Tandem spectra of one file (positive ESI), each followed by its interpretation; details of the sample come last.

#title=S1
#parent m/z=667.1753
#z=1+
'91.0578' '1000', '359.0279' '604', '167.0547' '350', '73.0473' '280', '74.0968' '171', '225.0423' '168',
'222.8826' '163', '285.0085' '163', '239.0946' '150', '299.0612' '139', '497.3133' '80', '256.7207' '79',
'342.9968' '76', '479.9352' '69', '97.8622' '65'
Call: Reads as siloxane background ion. Eluted at 3.3 min.

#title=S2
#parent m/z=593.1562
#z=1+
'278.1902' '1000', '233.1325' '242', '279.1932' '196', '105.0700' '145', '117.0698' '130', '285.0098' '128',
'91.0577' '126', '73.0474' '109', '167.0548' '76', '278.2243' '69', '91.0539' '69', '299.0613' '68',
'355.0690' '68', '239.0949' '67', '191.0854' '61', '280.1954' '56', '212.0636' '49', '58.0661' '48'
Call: Small ions: 117.0698 C9H9+, 105.0700 C8H9+, 91.0539 C7H7+. Formula: undetermined. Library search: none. Eluted at 3.4 min.

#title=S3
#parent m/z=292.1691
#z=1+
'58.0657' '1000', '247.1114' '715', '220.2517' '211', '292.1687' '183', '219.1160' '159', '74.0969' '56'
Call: Tentatively Cotriptyline, CN(C)CC(=O)C=C1c2ccccc2CCc2ccccc21 (C20H21NO, [M+H]+). Class: Dibenzocycloheptenes. Eluted at 3.4 min.
Fragment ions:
  58.0657 = C3H8N+
  74.0969 = C4H12N+
  247.1114 = C18H15O+ (loss of C2H7N)
  292.1687 = C20H22NO+ precursor
Structure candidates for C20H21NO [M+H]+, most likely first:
  52% Cotriptyline, CN(C)CC(=O)C=C1c2ccccc2CCc2ccccc21
  24% 2-(2,5-diphenylfuran-3-yl)-N,N-dimethylethanamine, CN(C)CCc1cc(-c2ccccc2)oc1-c1ccccc1
  24% other

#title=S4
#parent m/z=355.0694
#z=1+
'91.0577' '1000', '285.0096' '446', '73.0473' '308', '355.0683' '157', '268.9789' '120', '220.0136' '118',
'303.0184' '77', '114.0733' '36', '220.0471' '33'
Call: Reads as siloxane background ion. Eluted at 3.4 min.

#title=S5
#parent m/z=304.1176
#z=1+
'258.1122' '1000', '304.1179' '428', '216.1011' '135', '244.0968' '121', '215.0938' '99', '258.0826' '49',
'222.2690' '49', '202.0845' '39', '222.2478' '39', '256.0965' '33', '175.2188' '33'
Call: Neutral losses: CH2O2 to 258.1122, C2H4O2 to 244.0968. Ranked ion formulas (unconfirmed): C16H18NO5+ (39% of fragment height). The first would be C16H17NO5 as [M+H]+. Under C16H18NO5+: fragments: 258.1122 C15H16NO3+, 244.0968 C14H14NO3+. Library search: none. Eluted at 3.5 min.

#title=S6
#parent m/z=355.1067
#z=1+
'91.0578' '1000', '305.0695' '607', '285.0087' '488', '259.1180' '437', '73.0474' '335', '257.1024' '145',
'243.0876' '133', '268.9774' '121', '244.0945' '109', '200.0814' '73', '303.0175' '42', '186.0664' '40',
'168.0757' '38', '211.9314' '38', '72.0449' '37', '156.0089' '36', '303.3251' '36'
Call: Likely formula C14H18N4O5S ([M+H]+, ion C14H19N4O5S+). Eluted at 3.5 min.

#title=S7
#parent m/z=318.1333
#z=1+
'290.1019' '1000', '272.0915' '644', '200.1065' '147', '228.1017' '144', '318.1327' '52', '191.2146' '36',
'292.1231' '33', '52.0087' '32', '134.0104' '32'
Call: Likely formula C17H19NO5 ([M+H]+, ion C17H20NO5+). Eluted at 3.6 min.
Fragment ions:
  200.1065 = C13H14NO+ (loss of C4H6O4)
  228.1017 = C14H14NO2+ (loss of C3H6O3)
  272.0915 = C15H14NO4+ (loss of C2H6O)
  290.1019 = C15H16NO5+ (loss of C2H4)
  318.1327 = C17H20NO5+ precursor

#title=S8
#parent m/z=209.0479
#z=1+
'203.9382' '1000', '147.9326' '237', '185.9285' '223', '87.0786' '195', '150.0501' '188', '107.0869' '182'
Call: Reads as inorganic or metal-containing ion. Eluted at 3.6 min.

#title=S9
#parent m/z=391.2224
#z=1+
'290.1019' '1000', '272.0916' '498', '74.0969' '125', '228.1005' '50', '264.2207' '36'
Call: Small ions: 74.0969 C4H12N+. Ranked ion formulas (unconfirmed): C21H31N2O5+ (62% of fragment height). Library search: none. Eluted at 3.6 min.

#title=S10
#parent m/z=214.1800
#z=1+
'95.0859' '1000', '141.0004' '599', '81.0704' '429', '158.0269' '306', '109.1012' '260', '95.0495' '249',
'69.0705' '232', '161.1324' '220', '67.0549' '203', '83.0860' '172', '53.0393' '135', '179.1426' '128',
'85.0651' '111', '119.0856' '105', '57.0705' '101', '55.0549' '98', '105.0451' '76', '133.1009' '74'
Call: Likely formula C12H20O2 ([M+NH4]+, ion C12H24NO2+). Eluted at 3.7 min.
Fragment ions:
  53.0393 = C4H5+ (loss of C8H19NO2)
  55.0549 = C4H7+ (loss of C8H17NO2)
  57.0705 = C4H9+ (loss of C8H15NO2)
  67.0549 = C5H7+ (loss of C7H17NO2)
  69.0705 = C5H9+ (loss of C7H15NO2)
  81.0704 = C6H9+ (loss of C6H15NO2)
  83.0860 = C6H11+ (loss of C6H13NO2)
  85.0651 = C5H9O+ (loss of C7H15NO)
  95.0495 = C6H7O+ (loss of C6H17NO)
  95.0859 = C7H11+ (loss of C5H13NO2)
  109.1012 = C8H13+ (loss of C4H11NO2)
  119.0856 = C9H11+ (loss of C3H13NO2)
  133.1009 = C10H13+ (loss of C2H11NO2)
  161.1324 = C12H17+ (loss of 2 H2O + NH3)
  179.1426 = C12H19O+ (loss of H2O + NH3)

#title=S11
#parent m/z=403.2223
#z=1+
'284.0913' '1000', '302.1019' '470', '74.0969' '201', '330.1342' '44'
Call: Best ion formula, uncertain: C22H31N2O5+. Some main peaks are unassigned, so the spectrum may be mixed. Eluted at 3.7 min.

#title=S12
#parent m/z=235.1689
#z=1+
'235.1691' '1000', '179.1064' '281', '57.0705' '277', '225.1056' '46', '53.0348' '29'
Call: [M+H]+ of C15H22O2; a weak lead is 3,5-Ditert-butyl-4-hydroxybenzaldehyde, CC(C)(C)c1cc(C=O)cc(C(C)(C)C)c1O or something close to it. Eluted at 3.8 min.
Fragment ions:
  57.0705 = C4H9+ (loss of C11H14O2)
  179.1064 = C11H15O2+ (loss of C4H8)
  235.1691 = C15H23O2+ precursor
Structure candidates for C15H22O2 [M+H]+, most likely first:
  48% 3,5-Ditert-butyl-4-hydroxybenzaldehyde, CC(C)(C)c1cc(C=O)cc(C(C)(C)C)c1O
  8% 3,5-Di-tert-butylsalicylaldehyde, CC(C)(C)c1cc(C=O)c(O)c(C(C)(C)C)c1
  44% other

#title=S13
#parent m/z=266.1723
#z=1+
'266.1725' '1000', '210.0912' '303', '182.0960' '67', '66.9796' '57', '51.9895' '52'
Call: Ion formula C13H25NNaO3+; adduct and structure open. Another ion of the same compound would help confirm this. Eluted at 3.8 min.

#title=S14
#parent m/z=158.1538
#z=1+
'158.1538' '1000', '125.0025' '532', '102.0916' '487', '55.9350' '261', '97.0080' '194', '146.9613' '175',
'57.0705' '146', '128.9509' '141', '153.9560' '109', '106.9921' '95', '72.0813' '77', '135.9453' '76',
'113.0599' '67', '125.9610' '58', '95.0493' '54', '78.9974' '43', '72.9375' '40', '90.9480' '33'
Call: Likely formula C9H19NO ([M+H]+, ion C9H20NO+). Eluted at 3.8 min.

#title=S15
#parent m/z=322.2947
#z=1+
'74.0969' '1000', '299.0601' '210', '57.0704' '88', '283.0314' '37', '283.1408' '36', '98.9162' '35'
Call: Small ions: 74.0969 C4H12N+, 57.0704 C4H9+. Formula: undetermined. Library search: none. Eluted at 3.9 min.

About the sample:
Acquired on: Q Exactive HF
Run type: pooled QC
Study: Tuebingen Natural Product discover Class
